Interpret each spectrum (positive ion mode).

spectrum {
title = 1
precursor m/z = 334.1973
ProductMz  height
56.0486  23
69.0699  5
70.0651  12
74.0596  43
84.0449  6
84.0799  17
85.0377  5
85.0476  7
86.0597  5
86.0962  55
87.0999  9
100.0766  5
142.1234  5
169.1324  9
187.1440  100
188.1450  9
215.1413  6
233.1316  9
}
Ion C14H28N3O6+, likely [M+H]+ of C14H27N3O6; structure open. (p = 0.83). Observed at 312 s.
Annotated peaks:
56.0486 C3H6N+
69.0699 C5H9+
70.0651 C4H8N+
74.0596 C3H8NO+
84.0449 C4H6NO+
86.0597 C4H8NO+
86.0962 C5H12N+
100.0766 C5H10NO+
142.1234 C8H16NO+
187.1440 C9H19N2O2+
Possible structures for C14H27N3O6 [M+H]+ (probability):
Thr-Ile-Thr, CCC(C)C(NC(=O)C(N)C(C)O)C(=O)NC(C(=O)O)C(C)O 0.15
Ile-Thr-Thr, CCC(C)C(N)C(=O)NC(C(=O)NC(C(=O)O)C(C)O)C(C)O 0.11
Thr-Thr-Ile, CCC(C)C(NC(=O)C(NC(=O)C(N)C(C)O)C(C)O)C(=O)O 0.08
Thr-Leu-Thr, CC(C)CC(NC(=O)C(N)C(C)O)C(=O)NC(C(=O)O)C(C)O 0.06
none of these 0.60

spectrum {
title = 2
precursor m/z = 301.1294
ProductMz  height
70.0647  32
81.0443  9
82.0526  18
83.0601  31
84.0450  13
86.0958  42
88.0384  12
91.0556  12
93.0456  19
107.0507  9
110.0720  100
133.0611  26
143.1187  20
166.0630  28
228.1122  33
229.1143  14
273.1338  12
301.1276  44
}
Tentative composition C15H17N4O3+. Class: Carboxylic acids and derivatives. (p = 0.59). Observed at 169 s.
Annotated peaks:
70.0647 C4H8N+
81.0443 C4H5N2+
83.0601 C4H7N2+
84.0450 C4H6NO+
86.0958 C5H12N+
93.0456 C5H5N2+
110.0720 C5H8N3+
133.0611 C4H9N2O3+
166.0630 C9H10O3+•
301.1276 C15H17N4O3+ (precursor)

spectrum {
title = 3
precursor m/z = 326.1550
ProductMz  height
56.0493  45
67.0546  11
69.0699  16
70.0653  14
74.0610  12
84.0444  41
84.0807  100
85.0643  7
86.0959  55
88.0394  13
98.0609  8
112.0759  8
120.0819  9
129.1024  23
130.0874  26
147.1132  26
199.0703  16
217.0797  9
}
Small ions: 147.1132 C6H15N2O2+, 129.1024 C6H13N2O+, 112.0759 C6H10NO+, 88.0394 C3H6NO2+, 84.0807 C5H10N+, 84.0444 C4H6NO+, 70.0653 C4H8N+, 69.0699 C5H9+, 67.0546 C5H7+, 56.0493 C3H6N+. Observed at 316 s.

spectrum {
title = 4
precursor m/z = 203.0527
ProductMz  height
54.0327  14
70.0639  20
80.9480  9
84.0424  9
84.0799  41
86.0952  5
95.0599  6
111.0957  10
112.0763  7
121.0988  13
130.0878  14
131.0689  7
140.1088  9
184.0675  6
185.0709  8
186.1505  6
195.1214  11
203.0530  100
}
Small ions: 95.0599 C5H7N2+. Observed at 71 s.

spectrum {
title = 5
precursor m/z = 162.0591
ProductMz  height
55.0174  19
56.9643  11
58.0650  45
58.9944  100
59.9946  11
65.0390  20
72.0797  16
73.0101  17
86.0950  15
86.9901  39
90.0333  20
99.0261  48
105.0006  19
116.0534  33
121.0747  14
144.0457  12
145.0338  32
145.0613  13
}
Ion C6H12NO2S+, likely [M+H]+ of C6H11NO2S; structure open. Class: Carboxylic acids and derivatives. This scan alone may not settle the call. (p = 0.90). Observed at 157 s.
Annotated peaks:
55.0174 C3H3O+
58.0650 C3H8N+
58.9944 C2H3S+
65.0390 C5H5+
73.0101 C3H5S+
86.9901 C3H3OS+
90.0333 C6H4N+
99.0261 C5H7S+
105.0006 C3H5O2S+
116.0534 C5H10NS+
Possible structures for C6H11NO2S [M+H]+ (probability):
CC1(C)NC(C(=O)O)CS1 0.26
2-ethyl-1,3-thiazolidine-4-carboxylic acid, CCC1NC(C(=O)O)CS1 0.22
6-methylthiomorpholine-3-carboxylic acid, CC1CNC(C(=O)O)CS1 0.03
none of these 0.49

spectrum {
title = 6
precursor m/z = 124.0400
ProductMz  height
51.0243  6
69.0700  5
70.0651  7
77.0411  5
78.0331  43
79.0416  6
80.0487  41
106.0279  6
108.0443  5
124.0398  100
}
Small ions: 108.0443 C6H6NO+. Observed at 95 s.

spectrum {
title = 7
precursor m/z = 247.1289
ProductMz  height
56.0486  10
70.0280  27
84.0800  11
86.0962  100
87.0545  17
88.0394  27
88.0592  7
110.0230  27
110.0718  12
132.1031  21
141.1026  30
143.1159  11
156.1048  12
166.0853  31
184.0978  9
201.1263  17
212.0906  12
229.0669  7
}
[M+H]+ of C10H18N2O5; a weak lead is aspartylleucine, CC(C)CC(NC(=O)C(N)CC(=O)O)C(=O)O or something close to it. Class: Carboxylic acids and derivatives. This scan alone may not settle the call. (p = 0.69). Observed at 245 s.
Annotated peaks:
56.0486 C3H6N+
70.0280 C3H4NO+
84.0800 C5H10N+
86.0962 C5H12N+
87.0545 C3H7N2O+
88.0394 C3H6NO2+
110.0230 C5H4NO2+
141.1026 C7H13N2O+
184.0978 C9H14NO3+
Possible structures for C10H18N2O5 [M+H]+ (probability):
aspartylleucine, CC(C)CC(NC(=O)C(N)CC(=O)O)C(=O)O 0.26
Asp-Ile, CCC(C)C(NC(=O)C(N)CC(=O)O)C(=O)O 0.10
none of these 0.64

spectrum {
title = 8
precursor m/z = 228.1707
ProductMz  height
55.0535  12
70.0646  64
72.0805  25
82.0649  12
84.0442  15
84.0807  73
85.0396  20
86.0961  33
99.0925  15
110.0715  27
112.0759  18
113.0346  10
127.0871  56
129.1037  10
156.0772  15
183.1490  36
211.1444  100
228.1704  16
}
Ion C11H22N3O2+, likely [M+H]+ of C11H21N3O2; structure open. (p = 0.81). Observed at 196 s.
Annotated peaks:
55.0535 C4H7+
70.0646 C4H8N+
72.0805 C4H10N+
82.0649 C5H8N+
84.0442 C4H6NO+
84.0807 C5H10N+
85.0396 C3H5N2O+
86.0961 C5H12N+
99.0925 C5H11N2+
110.0715 C5H8N3+
112.0759 C6H10NO+
113.0346 C4H5N2O2+
127.0871 C6H11N2O+
156.0772 C6H10N3O2+
183.1490 C10H19N2O+
211.1444 C11H19N2O2+
228.1704 C11H22N3O2+ (precursor)
Possible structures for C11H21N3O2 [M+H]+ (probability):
CC(C)CC1NC(=O)C(CCCN)NC1=O (in silico) 0.10
3-(4-aminobutyl)-6-propan-2-ylpiperazine-2,5-dione, CC(C)C1NC(=O)C(CCCCN)NC1=O (in silico) 0.04
none of these 0.86

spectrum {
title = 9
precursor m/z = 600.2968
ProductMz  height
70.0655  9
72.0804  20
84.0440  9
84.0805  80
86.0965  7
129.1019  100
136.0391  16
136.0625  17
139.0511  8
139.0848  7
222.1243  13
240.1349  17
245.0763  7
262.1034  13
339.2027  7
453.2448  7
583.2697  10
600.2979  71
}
Ion C25H42N7O10+, likely [M+H]+ of C25H41N7O10; structure open. Class: Peptidomimetics. (p = 0.89). Observed at 342 s.
Annotated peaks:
70.0655 C4H8N+
72.0804 C4H10N+
84.0440 C4H6NO+
84.0805 C5H10N+
86.0965 C5H12N+
129.1019 C6H13N2O+
136.0391 C7H6NO2+
136.0625 C5H6N5+
139.0511 C6H7N2O2+
222.1243 C11H16N3O2+
240.1349 C11H18N3O3+
245.0763 C9H13N2O6+
262.1034 C9H16N3O6+
600.2979 C25H42N7O10+ (precursor)
Possible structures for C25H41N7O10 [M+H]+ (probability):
CC(C)C(NC(=O)C(CCCCN)NC(=O)C1CCC(=O)N1)C(=O)NC(CC(N)=O)C(=O)NC(CCC(=O)O)C(=O)O (in silico) 0.18
none of these 0.82

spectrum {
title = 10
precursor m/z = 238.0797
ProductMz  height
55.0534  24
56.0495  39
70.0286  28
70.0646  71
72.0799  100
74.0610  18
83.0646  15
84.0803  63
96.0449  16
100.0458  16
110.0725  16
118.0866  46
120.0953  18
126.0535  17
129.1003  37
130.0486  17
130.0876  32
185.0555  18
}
Ion formula C8H13N3NaO4+; adduct and structure open. Another ion of the same compound would help confirm this. (p = 0.96). Observed at 80 s.
Annotated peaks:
55.0534 C4H7+
56.0495 C3H6N+
70.0286 C3H4NO+
70.0646 C4H8N+
74.0610 C3H8NO+
84.0803 C5H10N+
96.0449 C5H6NO+
118.0866 C5H12NO2+
126.0535 C4H9NNaO2+
130.0486 C3H9NNaO3+
185.0555 C7H9N2O4+

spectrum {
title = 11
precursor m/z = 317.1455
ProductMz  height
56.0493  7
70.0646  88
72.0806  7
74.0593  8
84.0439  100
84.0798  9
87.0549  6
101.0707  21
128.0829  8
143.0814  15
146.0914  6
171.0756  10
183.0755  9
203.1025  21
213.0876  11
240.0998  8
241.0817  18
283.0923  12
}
Small ions: 143.0814 C6H11N2O2+, 101.0707 C4H9N2O+, 87.0549 C3H7N2O+, 72.0806 C4H10N+, 70.0646 C4H8N+, 56.0493 C3H6N+. Observed at 83 s.

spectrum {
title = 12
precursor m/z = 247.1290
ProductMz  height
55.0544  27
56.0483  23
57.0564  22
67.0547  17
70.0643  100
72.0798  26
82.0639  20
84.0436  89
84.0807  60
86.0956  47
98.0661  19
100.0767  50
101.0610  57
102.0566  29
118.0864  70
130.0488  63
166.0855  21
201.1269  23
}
Ion C10H19N2O5+, likely [M+H]+ of C10H18N2O5; structure open. Observed at 153 s.

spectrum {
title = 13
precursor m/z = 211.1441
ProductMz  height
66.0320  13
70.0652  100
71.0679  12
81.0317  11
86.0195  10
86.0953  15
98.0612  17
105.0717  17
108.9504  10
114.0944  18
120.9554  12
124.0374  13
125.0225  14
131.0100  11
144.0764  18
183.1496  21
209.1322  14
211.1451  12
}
[M+H]+ of C11H18N2O2; a weak lead is Cyclo(proline-leucine), CC(C)CC1NC(=O)C2CCCN2C1=O or something close to it. Observed at 288 s.

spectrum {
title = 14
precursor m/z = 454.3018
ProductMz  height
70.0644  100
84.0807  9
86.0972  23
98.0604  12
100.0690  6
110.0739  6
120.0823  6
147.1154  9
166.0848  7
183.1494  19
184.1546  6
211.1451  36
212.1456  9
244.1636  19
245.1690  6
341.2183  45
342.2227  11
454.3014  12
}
Tentative composition C22H40N5O5+. This scan alone may not settle the call. (p = 0.79). Observed at 265 s.
Annotated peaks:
70.0644 C4H8N+
84.0807 C5H10N+
86.0972 C5H12N+
98.0604 C5H8NO+
183.1494 C10H19N2O+
211.1451 C11H19N2O2+
341.2183 C16H29N4O4+
454.3014 C22H40N5O5+ (precursor)

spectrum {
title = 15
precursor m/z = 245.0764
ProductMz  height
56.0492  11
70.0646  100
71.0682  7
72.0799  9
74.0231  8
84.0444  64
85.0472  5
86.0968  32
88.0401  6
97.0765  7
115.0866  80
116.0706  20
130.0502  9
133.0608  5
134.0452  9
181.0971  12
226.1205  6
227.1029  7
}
[M+H]+ of C9H12N2O6; a weak lead is PyroGlu-Asp, O=C(O)CC(NC(=O)C1CCC(=O)N1)C(=O)O or something close to it. (p = 0.50). Observed at 107 s.
Annotated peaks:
56.0492 C3H6N+
70.0646 C4H8N+
74.0231 C2H4NO2+
84.0444 C4H6NO+
88.0401 C3H6NO2+
97.0765 C5H9N2+
115.0866 C5H11N2O+
116.0706 C5H10NO2+
130.0502 C5H8NO3+
133.0608 C4H9N2O3+
134.0452 C4H8NO4+
Possible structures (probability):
PyroGlu-Asp, O=C(O)CC(NC(=O)C1CCC(=O)N1)C(=O)O as [M+H]+ 0.37
NC(CCC(=O)O)C(=O)NC(CC(=O)O)C(=O)O as [M+H-H2O]+ 0.06
none of these 0.57

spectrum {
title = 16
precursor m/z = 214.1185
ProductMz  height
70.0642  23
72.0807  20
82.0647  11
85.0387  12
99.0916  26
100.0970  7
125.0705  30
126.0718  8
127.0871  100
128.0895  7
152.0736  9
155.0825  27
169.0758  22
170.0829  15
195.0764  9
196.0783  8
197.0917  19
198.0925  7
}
Ion C9H16N3O3+, likely [M+H]+ of C9H15N3O3; structure open. Class: Carboxylic acids and derivatives. This scan alone may not settle the call. (p = 0.89). Observed at 179 s.
Annotated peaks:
70.0642 C4H8N+
72.0807 C4H10N+
82.0647 C5H8N+
99.0916 C5H11N2+
125.0705 C6H9N2O+
127.0871 C6H11N2O+
155.0825 C7H11N2O2+
197.0917 C9H13N2O3+
Possible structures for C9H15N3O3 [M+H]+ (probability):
2-[(2S,5S)-3,6-dioxo-5-propan-2-ylpiperazin-2-yl]acetamide, CC(C)C1NC(=O)C(CC(N)=O)NC1=O (in silico) 0.17
none of these 0.83

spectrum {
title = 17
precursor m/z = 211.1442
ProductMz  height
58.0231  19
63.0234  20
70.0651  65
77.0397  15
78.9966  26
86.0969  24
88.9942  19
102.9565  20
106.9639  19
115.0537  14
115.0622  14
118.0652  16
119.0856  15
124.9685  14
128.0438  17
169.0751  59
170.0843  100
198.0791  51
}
Tentative composition C11H19N2O2+. Much of the strong signal is not assigned to this ion. Observed at 49 s.

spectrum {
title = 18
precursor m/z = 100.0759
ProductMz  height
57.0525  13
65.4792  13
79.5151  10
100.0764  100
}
Ion formula C5H10NO+; adduct and structure open. This scan alone may not settle the call. Observed at 254 s.

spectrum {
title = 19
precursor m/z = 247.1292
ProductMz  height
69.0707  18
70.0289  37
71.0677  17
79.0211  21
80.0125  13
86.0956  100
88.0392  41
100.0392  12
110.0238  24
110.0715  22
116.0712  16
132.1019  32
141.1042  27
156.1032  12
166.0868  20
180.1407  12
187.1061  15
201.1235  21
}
Ion C10H19N2O5+, likely [M+H]+ of C10H18N2O5; structure open. Observed at 292 s.

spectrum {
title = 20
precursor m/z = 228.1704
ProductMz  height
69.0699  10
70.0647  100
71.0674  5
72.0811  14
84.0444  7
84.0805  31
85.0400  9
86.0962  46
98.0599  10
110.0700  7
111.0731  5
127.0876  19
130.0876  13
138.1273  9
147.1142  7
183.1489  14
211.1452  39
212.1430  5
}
Ion C11H22N3O2+, likely [M+H]+ of C11H21N3O2; structure open. (p = 0.78). Observed at 175 s.
Annotated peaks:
69.0699 C5H9+
70.0647 C4H8N+
72.0811 C4H10N+
84.0444 C4H6NO+
84.0805 C5H10N+
85.0400 C3H5N2O+
86.0962 C5H12N+
98.0599 C5H8NO+
127.0876 C6H11N2O+
138.1273 C9H16N+
183.1489 C10H19N2O+
211.1452 C11H19N2O2+
Possible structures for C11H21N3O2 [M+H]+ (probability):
CC(C)CC1NC(=O)C(CCCN)NC1=O (in silico) 0.10
3-(4-aminobutyl)-6-propan-2-ylpiperazine-2,5-dione, CC(C)C1NC(=O)C(CCCCN)NC1=O (in silico) 0.04
none of these 0.86

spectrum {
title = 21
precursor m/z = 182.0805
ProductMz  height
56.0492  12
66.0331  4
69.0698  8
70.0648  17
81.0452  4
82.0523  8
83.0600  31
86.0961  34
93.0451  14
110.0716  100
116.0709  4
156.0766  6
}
Tentative composition C9H12NO3+. Observed at 312 s.

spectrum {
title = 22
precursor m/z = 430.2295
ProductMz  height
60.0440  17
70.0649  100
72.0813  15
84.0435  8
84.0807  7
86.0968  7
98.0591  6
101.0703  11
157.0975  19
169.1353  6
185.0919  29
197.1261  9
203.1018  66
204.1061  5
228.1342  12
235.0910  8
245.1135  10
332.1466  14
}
Ion C18H32N5O7+, likely [M+H]+ of C18H31N5O7; structure open. (p = 0.88). Observed at 205 s.
Annotated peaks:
60.0440 C2H6NO+
70.0649 C4H8N+
72.0813 C4H10N+
84.0807 C5H10N+
86.0968 C5H12N+
101.0703 C4H9N2O+
157.0975 C7H13N2O2+
185.0919 C8H13N2O3+
228.1342 C10H18N3O3+
245.1135 C10H17N2O5+
332.1466 C13H22N3O7+

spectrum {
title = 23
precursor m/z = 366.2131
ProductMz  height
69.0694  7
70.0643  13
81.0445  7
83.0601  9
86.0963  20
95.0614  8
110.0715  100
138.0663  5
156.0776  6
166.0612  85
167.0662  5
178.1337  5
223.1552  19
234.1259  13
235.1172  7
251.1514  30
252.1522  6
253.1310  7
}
[M+H]+ of C17H27N5O4; a weak lead is CC(C)CC(N)C(=O)NC(Cc1cnc[nH]1)C(=O)N1CCCC1C(=O)O or something close to it. (p = 0.52). Observed at 324 s.
Annotated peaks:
69.0694 C5H9+
70.0643 C4H8N+
81.0445 C4H5N2+
83.0601 C4H7N2+
86.0963 C5H12N+
95.0614 C5H7N2+
110.0715 C5H8N3+
138.0663 C6H8N3O+
156.0776 C6H10N3O2+
166.0612 C7H8N3O2+
178.1337 C10H16N3+
223.1552 C11H19N4O+
234.1259 C14H18O3+•
251.1514 C12H19N4O2+
Possible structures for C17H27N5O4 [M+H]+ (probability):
CC(C)CC(N)C(=O)NC(Cc1cnc[nH]1)C(=O)N1CCCC1C(=O)O 0.39
CCC(C)C(N)C(=O)NC(Cc1cnc[nH]1)C(=O)N1CCCC1C(=O)O 0.17
none of these 0.44

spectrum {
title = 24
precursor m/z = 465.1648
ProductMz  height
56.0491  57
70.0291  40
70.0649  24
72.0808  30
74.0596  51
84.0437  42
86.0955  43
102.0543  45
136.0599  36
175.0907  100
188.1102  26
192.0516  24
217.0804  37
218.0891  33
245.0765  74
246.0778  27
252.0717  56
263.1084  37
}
Tentative composition C17H29N4O9S+. This spectrum alone may not be enough to confirm it. (p = 0.56). Observed at 142 s.
Annotated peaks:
56.0491 C3H6N+
70.0291 C3H4NO+
70.0649 C4H8N+
72.0808 C4H10N+
74.0596 C3H8NO+
84.0437 C4H6NO+
102.0543 C4H8NO2+
136.0599 C4H10NO4+
175.0907 C7H15N2OS+
188.1102 C9H18NOS+
217.0804 C12H13N2S+
245.0765 C9H13N2O6+
252.0717 C8H14NO8+
263.1084 C13H17N3OS+•

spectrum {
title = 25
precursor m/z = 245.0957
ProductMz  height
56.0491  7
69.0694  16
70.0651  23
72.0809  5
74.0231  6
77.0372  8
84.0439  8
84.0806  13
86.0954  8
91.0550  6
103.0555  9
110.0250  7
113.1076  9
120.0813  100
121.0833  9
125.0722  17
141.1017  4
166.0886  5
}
Small ions: 120.0813 C8H10N+, 113.1076 C6H13N2+, 84.0806 C5H10N+, 84.0439 C4H6NO+, 72.0809 C4H10N+, 70.0651 C4H8N+, 56.0491 C3H6N+. Observed at 235 s.

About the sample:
Species: Pseudomonas aeruginosa
Acquired on: timsTOF Pro
Study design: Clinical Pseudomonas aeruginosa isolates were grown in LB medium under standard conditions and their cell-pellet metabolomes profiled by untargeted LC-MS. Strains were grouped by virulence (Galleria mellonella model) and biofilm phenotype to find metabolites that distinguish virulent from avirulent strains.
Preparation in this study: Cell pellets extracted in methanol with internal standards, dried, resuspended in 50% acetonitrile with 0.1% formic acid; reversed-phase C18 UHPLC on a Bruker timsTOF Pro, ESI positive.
Medium: LB medium
Method: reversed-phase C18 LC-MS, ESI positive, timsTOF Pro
Material: bacterial cell pellet
Extract: methanol
Strain: isolate MHH17704
Time: grown to OD600 about 2
Data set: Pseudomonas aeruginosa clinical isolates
